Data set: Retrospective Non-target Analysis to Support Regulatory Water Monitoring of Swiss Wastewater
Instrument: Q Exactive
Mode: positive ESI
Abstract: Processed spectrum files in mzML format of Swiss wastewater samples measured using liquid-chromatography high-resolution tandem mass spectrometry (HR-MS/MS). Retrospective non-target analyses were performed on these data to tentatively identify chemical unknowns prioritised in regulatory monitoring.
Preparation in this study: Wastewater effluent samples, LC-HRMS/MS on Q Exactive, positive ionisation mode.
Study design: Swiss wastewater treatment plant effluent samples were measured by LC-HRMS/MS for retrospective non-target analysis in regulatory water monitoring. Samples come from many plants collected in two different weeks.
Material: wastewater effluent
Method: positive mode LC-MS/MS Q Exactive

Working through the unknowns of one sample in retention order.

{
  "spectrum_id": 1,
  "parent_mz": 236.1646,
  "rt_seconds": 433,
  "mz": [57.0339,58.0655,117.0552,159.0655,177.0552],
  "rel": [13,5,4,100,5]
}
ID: Fragments with one fitting formula: 58.0655 C3H8N+, 57.0339 C3H5O+.

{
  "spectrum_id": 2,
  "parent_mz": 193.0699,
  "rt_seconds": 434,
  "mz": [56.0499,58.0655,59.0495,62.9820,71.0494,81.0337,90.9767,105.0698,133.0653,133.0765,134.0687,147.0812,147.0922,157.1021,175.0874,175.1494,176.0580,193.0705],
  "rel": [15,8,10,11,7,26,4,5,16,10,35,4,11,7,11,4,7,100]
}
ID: Fragments with one fitting formula: 105.0698 C8H9+, 81.0337 C5H5O+, 71.0494 C4H7O+, 59.0495 C3H7O+, 58.0655 C3H8N+, 56.0499 C3H6N+.

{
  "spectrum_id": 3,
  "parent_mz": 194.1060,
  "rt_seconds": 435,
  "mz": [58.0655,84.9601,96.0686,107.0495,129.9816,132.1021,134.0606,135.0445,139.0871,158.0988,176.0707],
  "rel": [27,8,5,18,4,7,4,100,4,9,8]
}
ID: Fragments with one fitting formula: 58.0655 C3H8N+.

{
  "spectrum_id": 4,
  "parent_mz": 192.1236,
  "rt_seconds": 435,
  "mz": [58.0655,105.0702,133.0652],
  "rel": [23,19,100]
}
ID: Tentative composition C8H18NO4+. This spectrum alone may not be enough to confirm it.

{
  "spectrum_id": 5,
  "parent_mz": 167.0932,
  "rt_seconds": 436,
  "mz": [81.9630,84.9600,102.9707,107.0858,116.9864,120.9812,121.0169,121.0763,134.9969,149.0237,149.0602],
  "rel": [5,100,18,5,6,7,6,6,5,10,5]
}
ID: Tentative composition C7H11N4O+. This spectrum alone may not be enough to confirm it. Much of the strong signal is not assigned to this ion.

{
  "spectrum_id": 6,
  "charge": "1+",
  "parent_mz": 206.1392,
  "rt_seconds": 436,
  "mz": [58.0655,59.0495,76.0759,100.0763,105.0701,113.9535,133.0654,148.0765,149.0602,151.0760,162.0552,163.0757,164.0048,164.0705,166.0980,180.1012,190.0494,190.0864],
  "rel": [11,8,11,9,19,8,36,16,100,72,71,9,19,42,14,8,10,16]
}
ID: Tentative composition C9H20NO4+. This spectrum alone may not be enough to confirm it. Much of the strong signal is not assigned to this ion.

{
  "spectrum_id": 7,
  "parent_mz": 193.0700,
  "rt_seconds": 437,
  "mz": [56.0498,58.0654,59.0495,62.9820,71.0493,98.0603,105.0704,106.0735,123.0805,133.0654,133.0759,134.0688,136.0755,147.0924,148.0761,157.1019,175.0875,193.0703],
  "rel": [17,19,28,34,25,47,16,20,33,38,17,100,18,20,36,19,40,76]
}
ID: Fragments with one fitting formula: 123.0805 C8H11O+, 105.0704 C8H9+, 98.0603 C5H8NO+, 71.0493 C4H7O+, 59.0495 C3H7O+, 58.0654 C3H8N+, 56.0498 C3H6N+.

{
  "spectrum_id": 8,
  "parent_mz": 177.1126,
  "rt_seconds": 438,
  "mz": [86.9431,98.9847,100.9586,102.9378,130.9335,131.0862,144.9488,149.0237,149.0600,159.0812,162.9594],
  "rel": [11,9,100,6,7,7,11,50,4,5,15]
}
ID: Tentative composition C8H17O4+. This spectrum alone may not be enough to confirm it. Much of the strong signal is not assigned to this ion.

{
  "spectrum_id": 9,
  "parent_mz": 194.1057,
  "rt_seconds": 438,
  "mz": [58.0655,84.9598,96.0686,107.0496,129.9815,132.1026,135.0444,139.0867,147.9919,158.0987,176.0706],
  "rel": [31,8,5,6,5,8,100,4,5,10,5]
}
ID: Fragments with one fitting formula: 58.0655 C3H8N+.

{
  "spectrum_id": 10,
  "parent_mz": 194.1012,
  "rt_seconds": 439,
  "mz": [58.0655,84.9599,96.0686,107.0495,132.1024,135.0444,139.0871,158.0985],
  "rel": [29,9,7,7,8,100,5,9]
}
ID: Tentative composition C10H13N2O2+. The selected precursor is its M+1 isotope peak.

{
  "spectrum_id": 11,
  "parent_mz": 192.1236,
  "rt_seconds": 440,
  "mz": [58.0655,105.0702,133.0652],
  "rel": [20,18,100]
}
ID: Tentative composition C8H18NO4+. This spectrum alone may not be enough to confirm it.

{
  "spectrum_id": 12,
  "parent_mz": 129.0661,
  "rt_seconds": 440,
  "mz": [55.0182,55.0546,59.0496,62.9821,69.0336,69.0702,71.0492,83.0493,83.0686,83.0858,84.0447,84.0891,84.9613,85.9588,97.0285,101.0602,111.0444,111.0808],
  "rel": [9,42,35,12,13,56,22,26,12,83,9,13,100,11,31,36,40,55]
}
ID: Ion formula C5H9N2O2+; adduct and structure open.

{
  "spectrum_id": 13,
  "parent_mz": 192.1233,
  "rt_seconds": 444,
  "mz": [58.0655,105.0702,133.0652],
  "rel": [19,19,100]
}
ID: Tentative composition C8H18NO4+. This spectrum alone may not be enough to confirm it.

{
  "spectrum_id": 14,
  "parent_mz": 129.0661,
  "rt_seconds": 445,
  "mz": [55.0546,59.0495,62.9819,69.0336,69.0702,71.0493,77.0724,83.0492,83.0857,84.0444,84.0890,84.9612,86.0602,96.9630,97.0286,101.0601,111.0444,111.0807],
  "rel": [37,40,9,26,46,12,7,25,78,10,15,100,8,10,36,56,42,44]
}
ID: Ion formula C5H9N2O2+; adduct and structure open.

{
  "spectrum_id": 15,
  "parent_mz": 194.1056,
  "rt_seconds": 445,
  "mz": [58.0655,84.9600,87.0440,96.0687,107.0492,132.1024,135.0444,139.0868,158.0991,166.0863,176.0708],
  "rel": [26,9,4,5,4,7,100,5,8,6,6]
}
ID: Fragments with one fitting formula: 58.0655 C3H8N+.

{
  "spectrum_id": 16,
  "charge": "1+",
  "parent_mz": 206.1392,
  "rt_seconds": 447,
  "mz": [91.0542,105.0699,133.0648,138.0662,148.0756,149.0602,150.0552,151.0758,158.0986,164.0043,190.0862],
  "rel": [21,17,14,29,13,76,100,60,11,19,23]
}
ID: No confident match or formula.

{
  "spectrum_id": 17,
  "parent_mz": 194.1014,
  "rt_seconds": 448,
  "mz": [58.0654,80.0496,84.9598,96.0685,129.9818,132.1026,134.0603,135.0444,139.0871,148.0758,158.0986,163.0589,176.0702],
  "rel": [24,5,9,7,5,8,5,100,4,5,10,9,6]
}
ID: Fragments with one fitting formula: 132.1026 C6H14NO2+, 80.0496 C5H6N+, 58.0654 C3H8N+.

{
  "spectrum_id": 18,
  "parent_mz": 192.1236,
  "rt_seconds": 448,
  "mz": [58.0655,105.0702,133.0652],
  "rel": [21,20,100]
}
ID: Tentative composition C8H18NO4+. This spectrum alone may not be enough to confirm it.

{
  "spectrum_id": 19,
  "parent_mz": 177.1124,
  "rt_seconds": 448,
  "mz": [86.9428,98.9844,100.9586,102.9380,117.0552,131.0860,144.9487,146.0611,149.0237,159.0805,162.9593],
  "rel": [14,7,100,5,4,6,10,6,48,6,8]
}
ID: Unknown.

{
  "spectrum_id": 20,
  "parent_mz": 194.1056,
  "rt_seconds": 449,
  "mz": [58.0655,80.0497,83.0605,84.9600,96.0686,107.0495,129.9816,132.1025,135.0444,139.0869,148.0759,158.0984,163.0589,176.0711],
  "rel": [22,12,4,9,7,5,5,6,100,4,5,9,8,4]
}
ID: Fragments with one fitting formula: 58.0655 C3H8N+.

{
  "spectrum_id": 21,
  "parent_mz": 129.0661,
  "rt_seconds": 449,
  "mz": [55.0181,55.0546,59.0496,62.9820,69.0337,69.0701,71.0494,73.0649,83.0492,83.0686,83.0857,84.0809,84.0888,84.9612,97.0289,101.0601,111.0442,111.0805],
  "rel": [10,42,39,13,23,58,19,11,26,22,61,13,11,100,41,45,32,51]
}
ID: Ion formula C5H9N2O2+; adduct and structure open.

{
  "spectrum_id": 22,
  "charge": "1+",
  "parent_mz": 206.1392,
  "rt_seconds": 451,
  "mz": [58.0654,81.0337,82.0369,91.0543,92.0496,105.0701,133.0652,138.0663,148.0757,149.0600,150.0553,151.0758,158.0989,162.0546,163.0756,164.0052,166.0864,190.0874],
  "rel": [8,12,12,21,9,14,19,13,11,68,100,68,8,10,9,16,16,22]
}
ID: Fragments with one fitting formula: 58.0654 C3H8N+.

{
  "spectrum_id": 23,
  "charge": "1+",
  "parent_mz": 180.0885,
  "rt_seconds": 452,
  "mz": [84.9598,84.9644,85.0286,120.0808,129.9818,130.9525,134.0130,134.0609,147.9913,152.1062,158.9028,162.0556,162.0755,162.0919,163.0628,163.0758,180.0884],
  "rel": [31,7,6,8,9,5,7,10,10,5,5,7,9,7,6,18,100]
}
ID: Neutral losses: NH3 to 163.0628. Fragments with one fitting formula: 120.0808 C8H10N+. Possible markers: 120.0808 (phenylalanine immonium).

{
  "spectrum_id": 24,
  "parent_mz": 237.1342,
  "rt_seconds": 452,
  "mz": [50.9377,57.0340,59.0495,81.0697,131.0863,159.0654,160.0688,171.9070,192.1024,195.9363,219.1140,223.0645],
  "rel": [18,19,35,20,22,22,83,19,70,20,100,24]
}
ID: Tentative composition C10H21O6+. This scan alone may not settle the call.

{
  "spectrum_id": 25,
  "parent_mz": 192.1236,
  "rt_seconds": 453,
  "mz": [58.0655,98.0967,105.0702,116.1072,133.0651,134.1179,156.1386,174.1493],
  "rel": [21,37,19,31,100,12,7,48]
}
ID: Tentative composition C8H18NO4+. This spectrum alone may not be enough to confirm it.
